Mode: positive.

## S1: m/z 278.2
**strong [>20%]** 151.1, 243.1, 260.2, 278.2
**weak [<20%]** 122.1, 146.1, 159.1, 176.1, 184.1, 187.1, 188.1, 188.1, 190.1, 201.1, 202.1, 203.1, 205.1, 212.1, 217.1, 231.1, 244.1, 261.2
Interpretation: Tentative composition C16H24NO3+. RT = 2.1 min

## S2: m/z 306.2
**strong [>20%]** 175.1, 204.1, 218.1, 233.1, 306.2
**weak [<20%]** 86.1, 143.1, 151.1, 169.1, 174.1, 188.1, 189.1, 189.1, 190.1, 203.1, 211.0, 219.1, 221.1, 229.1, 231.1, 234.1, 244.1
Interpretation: Tentative composition C17H24NO4+. RT = 2.1 min

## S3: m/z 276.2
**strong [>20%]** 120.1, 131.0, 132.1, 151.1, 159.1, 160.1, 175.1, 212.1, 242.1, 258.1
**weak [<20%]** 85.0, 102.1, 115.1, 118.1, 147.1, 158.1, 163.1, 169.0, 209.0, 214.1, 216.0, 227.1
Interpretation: Tentative composition C16H22NO3+. RT = 2.1 min

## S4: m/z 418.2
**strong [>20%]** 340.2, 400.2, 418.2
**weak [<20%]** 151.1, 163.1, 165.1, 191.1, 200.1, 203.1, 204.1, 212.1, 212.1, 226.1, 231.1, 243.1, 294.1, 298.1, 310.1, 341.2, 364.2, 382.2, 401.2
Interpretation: Tentative composition C22H28NO7+. RT = 2.2 min

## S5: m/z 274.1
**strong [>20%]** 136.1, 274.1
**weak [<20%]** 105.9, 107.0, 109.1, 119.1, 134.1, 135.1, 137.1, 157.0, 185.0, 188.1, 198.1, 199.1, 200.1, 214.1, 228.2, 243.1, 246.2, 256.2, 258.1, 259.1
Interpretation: Tentative composition C16H20NO3+. RT = 2.4 min

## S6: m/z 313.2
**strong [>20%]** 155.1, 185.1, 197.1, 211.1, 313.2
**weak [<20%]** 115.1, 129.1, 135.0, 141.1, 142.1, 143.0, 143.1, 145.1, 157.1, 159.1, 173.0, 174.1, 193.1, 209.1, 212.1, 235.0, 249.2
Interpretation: Composition C20H25O3+; not identified further. RT = 3.1 min.
Possible structures for C20H26O4 [M+H-H2O]+ (probability): 15-Hydroxy-7-oxodehydroabietic acid, CC(C)(O)c1ccc2c(c1)C(=O)CC1C(C)(C(=O)O)CCCC21C 0.21; something else 0.79

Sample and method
Mass spectrometer: Maxis II HD Bruker q-TOF
Study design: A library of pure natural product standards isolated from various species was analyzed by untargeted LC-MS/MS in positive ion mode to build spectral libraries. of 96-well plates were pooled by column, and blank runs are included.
This injection: run type: standard
Data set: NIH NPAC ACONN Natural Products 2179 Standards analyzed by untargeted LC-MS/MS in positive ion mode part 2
